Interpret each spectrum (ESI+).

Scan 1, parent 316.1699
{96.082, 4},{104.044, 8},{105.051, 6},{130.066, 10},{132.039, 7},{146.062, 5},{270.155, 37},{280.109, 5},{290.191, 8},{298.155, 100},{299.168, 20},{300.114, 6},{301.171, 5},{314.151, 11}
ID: Tentative formulas, best first: C14H26N3O3S+ (score 0.41, explains 70%). tR 10.6 min.

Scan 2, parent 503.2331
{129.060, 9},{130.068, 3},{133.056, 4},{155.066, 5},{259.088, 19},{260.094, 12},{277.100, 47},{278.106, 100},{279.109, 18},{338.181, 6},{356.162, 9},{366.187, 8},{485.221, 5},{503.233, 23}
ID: Tentative formulas, best first: C25H35N4O5S+ (score 0.08, explains 98%). tR 11.0 min.

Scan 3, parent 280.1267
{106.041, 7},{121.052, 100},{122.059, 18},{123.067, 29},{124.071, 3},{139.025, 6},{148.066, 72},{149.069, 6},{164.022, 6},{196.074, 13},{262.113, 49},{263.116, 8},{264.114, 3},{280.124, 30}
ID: Ion C12H18N5OS+, likely [M+H]+ of C12H17N5OS; structure open. Confidence 0.76. tR 11.2 min.
Possible structures for C12H17N5OS [M+H]+ (probability): 13% CSc1nc(NCC=C(C)CO)c2c(ncn2C)n1 | 87% something else
Peaks: 121.052 C5H5N4+ (loss of C7H13NOS) | 122.059 C7H8NO+ (loss of C5H10N4S) | 123.067 C5H7N4+ (loss of C7H11NOS) | 262.113 C12H16N5S+ (loss of H2O) | 280.124 C12H18N5OS+ precursor

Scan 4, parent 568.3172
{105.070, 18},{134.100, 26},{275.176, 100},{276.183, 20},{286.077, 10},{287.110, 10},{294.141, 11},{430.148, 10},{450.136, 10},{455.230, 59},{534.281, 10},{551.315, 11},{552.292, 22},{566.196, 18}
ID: Tentative formulas, best first: C26H50NO10S+ (score 0.11, explains 79%). tR 11.3 min.

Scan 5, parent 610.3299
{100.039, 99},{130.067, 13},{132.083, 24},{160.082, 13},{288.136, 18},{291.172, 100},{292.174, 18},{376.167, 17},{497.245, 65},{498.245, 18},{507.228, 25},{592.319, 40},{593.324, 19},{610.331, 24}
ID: Tentative formulas, best first: C28H52NO11S+ (score 0.15, explains 93%). Losses from the precursor: H2O to 592.319. tR 11.7 min.

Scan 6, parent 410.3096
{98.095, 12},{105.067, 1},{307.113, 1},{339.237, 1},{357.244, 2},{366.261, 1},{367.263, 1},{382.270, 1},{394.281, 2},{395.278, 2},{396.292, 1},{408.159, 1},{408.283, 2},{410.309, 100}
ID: Tentative composition C27H40NO2+. A better scan would help confirm this. tR 11.8 min.

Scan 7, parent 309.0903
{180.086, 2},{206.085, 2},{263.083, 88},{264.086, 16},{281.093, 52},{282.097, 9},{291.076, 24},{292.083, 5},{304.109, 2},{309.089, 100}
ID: Likely Flazin, O=C(O)c1cc2c([nH]c3ccccc32)c(-c2ccc(CO)o2)n1 (C17H12N2O4, [M+H]+). Confidence 0.74. tR 12.0 min.
Possible structures for C17H12N2O4 [M+H]+ (probability): 74% Flazin, O=C(O)c1cc2c([nH]c3ccccc32)c(-c2ccc(CO)o2)n1 | 26% something else
Peaks: 263.083 C16H11N2O2+ (loss of CH2O2) | 281.093 C16H13N2O3+ (loss of CO) | 291.076 C17H11N2O3+ (loss of H2O) | 309.089 C17H13N2O4+ precursor

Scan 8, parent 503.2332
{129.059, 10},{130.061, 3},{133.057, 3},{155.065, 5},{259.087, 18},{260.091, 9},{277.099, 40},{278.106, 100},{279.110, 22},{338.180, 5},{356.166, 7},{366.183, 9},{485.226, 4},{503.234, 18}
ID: Tentative formulas, best first: C25H35N4O5S+ (score 0.13, explains 100%). tR 12.4 min.

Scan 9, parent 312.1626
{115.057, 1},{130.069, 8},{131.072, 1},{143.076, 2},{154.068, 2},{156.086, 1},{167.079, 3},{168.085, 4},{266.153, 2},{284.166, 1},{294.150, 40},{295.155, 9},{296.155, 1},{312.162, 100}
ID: Ion C19H22NO3+, likely [M+H]+ of C19H21NO3; structure open. Confidence 0.75. tR 12.5 min.
Peaks: 266.153 C18H20NO+ (loss of CH2O2) | 294.150 C19H20NO2+ (loss of H2O) | 312.162 C19H22NO3+ precursor

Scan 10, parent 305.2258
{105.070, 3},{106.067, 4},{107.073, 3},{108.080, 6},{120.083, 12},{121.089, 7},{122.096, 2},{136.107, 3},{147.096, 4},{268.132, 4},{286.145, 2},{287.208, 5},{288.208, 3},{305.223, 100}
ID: Tentative formulas, best first: C15H33N2O2S+ (score 0.14, explains 71%). tR 13.1 min.

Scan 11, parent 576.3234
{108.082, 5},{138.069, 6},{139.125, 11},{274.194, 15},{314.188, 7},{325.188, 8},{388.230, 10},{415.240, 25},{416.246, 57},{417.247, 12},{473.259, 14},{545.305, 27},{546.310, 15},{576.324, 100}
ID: Losses from the precursor: CH2O to 546.310. Small ions: 139.125 C8H15N2+, 108.082 C7H10N+. tR 13.8 min.

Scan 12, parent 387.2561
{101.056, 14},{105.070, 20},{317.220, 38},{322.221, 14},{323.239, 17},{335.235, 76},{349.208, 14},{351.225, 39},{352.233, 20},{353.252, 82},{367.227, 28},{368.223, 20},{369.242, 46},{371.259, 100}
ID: Tentative composition C24H35O4+. Possibly formed in the source. tR 14.1 min.

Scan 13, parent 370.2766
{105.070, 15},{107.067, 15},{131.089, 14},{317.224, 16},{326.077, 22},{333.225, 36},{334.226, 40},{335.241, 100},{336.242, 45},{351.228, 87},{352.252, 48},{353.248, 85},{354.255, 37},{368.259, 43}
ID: Losses from the precursor: NH3 to 353.248, H2O + NH3 to 335.241. tR 14.3 min.

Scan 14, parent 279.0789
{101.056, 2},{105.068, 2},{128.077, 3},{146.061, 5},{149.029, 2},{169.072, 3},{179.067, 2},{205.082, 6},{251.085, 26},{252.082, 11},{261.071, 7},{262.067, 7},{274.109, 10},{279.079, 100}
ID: Tentative composition C16H11N2O3+. A better scan would help confirm this. tR 14.9 min.

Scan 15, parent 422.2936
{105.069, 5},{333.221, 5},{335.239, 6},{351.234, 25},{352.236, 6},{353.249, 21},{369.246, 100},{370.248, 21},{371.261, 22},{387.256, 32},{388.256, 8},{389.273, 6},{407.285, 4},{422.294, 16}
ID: Tentative composition C24H40NO5+. Another ion of the same compound would help confirm this. Confidence 0.53. tR 15.2 min.
Peaks: 105.069 C8H9+ | 333.221 C24H29O+ (loss of H11NO4) | 351.234 C24H31O2+ (loss of H9NO3) | 369.246 C24H33O3+ (loss of 2 H2O + NH3) | 387.256 C24H35O4+ (loss of H2O + NH3) | 422.294 C24H40NO5+ precursor

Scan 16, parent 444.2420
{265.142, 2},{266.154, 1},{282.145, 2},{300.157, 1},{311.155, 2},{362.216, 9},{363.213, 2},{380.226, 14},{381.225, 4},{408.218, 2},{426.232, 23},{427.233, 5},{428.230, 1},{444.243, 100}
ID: Tentative formulas, best first: C25H34NO6+ (score 0.85, explains 94%). Under C25H34NO6+: peaks explained: 426.232 C25H32NO5+, 408.218 C25H30NO4+, 380.226 C24H30NO3+, 363.213 C21H31O5+, 362.216 C24H28NO2+, 266.154 C18H20NO+, 265.142 C15H21O4+. Losses from the precursor: H2O to 426.232, CH2O2 + H2O to 380.226. tR 15.5 min.

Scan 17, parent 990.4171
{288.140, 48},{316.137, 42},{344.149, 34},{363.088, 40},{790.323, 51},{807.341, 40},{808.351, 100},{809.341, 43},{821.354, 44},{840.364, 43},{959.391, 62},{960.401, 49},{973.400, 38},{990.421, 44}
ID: Losses from the precursor: CH2O to 960.401. tR 15.5 min.

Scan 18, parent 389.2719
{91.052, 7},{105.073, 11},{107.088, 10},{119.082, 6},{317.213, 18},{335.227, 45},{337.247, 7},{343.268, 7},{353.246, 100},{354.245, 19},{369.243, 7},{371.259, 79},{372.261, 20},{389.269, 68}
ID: Tentative composition C24H37O4+. Class: Steroids and steroid derivatives. Confidence 0.80. tR 16.1 min.
Peaks: 107.088 C8H11+ | 317.213 C20H29O3+ (loss of C4H8O) | 353.246 C24H33O2+ (loss of 2 H2O) | 371.259 C24H35O3+ (loss of H2O) | 389.269 C24H37O4+ precursor

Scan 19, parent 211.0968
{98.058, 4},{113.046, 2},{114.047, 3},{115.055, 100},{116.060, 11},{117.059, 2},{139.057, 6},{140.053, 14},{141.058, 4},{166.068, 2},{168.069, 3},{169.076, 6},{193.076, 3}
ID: Tentative formulas, best first: C11H15O4+ (score 0.56, explains 43%); C12H11N4+ (score 0.42, explains 72%). If right, neutral C11H14O4, [M+H]+. tR 16.2 min.

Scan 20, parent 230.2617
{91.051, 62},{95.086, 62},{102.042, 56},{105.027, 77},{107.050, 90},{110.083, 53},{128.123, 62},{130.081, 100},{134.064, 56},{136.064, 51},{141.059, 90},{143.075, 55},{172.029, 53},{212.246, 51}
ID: Unknown. tR 16.3 min.

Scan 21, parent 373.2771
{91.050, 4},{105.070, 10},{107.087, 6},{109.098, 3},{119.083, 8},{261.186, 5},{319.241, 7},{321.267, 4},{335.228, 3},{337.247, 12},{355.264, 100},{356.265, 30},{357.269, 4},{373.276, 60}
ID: Ion C24H37O3+, likely [M+H]+ of C24H36O3; structure open. Class: Steroids and steroid derivatives. Confidence 0.71. tR 16.3 min.
Peaks: 105.070 C8H9+ | 107.087 C8H11+ | 261.186 C17H25O2+ (loss of C7H12O) | 319.241 C24H31+ (loss of 3 H2O) | 355.264 C24H35O2+ (loss of H2O) | 373.276 C24H37O3+ precursor

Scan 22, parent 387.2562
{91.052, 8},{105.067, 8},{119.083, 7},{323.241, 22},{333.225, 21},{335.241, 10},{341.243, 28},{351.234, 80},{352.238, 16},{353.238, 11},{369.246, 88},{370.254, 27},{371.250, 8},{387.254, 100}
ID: Ion C24H35O4+, likely [M+H]+ of C24H34O4; structure open. Confidence 0.81. tR 16.4 min.
Possible structures for C24H34O4 [M+H]+ (probability): 15% 3,12-Dioxo-5beta-chol-14-en-24-oic Acid, CC(CCC(=O)O)C1CC=C2C3CCC4CC(=O)CCC4(C)C3CC(=O)C21C | 6% 3,12-Dioxo-5beta-chol-8(14)-en-24-oic Acid, CC(CCC(=O)O)C1CCC2=C3CCC4CC(=O)CCC4(C)C3CC(=O)C21C | 6% 3,12-Dioxochol-4-en-24-oic Acid, CC(CCC(=O)O)C1CCC2C3CCC4=CC(=O)CCC4(C)C3CC(=O)C12C | 73% something else
Peaks: 91.052 C7H7+ | 333.225 C24H29O+ (loss of 3 H2O) | 351.234 C24H31O2+ (loss of 2 H2O) | 369.246 C24H33O3+ (loss of H2O) | 387.254 C24H35O4+ precursor

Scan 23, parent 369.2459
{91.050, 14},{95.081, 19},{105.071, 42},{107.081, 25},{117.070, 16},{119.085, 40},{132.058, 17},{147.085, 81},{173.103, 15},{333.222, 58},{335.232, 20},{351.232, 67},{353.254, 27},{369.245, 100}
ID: Losses from the precursor: H2O to 351.232, 2 H2O to 333.222. tR 16.7 min.

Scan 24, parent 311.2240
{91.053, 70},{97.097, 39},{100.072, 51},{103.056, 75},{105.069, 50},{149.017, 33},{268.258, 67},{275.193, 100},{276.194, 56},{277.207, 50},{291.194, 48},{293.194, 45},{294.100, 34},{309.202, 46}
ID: Tentative composition C18H31O4+. A better scan would help confirm this. Much of the strong signal is not assigned to this ion. tR 17.6 min.

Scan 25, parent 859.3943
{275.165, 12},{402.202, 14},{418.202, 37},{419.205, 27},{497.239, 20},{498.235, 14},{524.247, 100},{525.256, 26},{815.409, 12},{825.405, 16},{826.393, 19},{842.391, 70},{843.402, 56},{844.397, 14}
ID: Losses from the precursor: H2S to 825.405, CO2 to 815.409. tR 18.2 min.

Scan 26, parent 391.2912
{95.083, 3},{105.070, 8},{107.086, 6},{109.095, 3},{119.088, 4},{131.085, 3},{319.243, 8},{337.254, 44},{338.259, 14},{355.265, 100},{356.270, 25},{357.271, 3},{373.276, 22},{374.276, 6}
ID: [M+H-H2O]+ of C24H40O5; probably cholic acid, CC(CCC(=O)O)C1CCC2C3C(O)CC4CC(O)CCC4(C)C3CC(O)C12C or a near isomer. Class: Steroids and steroid derivatives. Confidence 0.76. tR 18.3 min.
Possible structures (probability): 30% Apocholic acid, CC(CCC(=O)O)C1CCC2=C3CCC4CC(O)CCC4(C)C3CC(O)C21C as [M+H]+ | 17% cholic acid, CC(CCC(=O)O)C1CCC2C3C(O)CC4CC(O)CCC4(C)C3CC(O)C12C as [M+H-H2O]+ | 8% 3a,7k-chenodeoxy-cholic-acid, CC(CCC(=O)O)C1CCC2C3C(=O)CC4CC(O)CCC4(C)C3CCC12C as [M+H]+ | 6% 3beta-Hydroxy-11-oxo-5beta-cholan-24-oic Acid, CC(CCC(=O)O)C1CCC2C3CCC4CC(O)CCC4(C)C3C(=O)CC12C as [M+H]+ | 39% something else
Peaks: 105.070 C8H9+ | 107.086 C8H11+ | 319.243 C24H31+ (loss of H8O4) | 337.254 C24H33O+ (loss of 3 H2O) | 355.265 C24H35O2+ (loss of 2 H2O) | 373.276 C24H37O3+ (loss of H2O)

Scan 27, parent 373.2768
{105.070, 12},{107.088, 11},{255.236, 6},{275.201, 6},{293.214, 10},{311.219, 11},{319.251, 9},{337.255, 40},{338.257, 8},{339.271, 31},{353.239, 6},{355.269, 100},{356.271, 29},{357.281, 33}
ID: Ion formula C24H37O3+; adduct and structure open. Possibly formed in the source. tR 18.3 min.

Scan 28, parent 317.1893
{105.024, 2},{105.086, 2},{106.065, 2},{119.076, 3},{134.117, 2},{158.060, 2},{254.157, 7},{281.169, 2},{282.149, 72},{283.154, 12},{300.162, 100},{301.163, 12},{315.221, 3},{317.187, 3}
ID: Tentative composition C18H25N2O3+. Confidence 0.57. tR 18.5 min.
Peaks: 254.157 C17H20NO+ (loss of CH5NO2) | 282.149 C18H20NO2+ (loss of H2O + NH3) | 300.162 C18H22NO3+ (loss of NH3) | 317.187 C18H25N2O3+ precursor

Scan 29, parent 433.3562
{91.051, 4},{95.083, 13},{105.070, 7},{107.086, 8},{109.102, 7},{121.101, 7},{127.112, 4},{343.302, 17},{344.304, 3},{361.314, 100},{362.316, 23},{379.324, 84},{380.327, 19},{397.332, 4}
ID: Ion C24H49O6+, likely [M+H]+ of C24H48O6; structure open. Class: Fatty Acyls. Confidence 0.88. tR 18.5 min.
Peaks: 105.070 C8H9+ | 107.086 C8H11+ | 109.102 C8H13+ | 121.101 C9H13+ | 343.302 C24H39O+ (loss of H10O5) | 361.314 C24H41O2+ (loss of H8O4) | 379.324 C24H43O3+ (loss of 3 H2O) | 397.332 C24H45O4+ (loss of 2 H2O)

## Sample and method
Organism or sample type: Micromonospora aurantiaca
Acquired on: micrOTOF-Q II
Preparation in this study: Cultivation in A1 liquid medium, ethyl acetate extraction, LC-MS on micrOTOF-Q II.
Material: culture extract
Medium: A1 liquid medium
Extract: ethyl acetate
Project: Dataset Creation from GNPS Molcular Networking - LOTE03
Tags: Marine, Bacteria
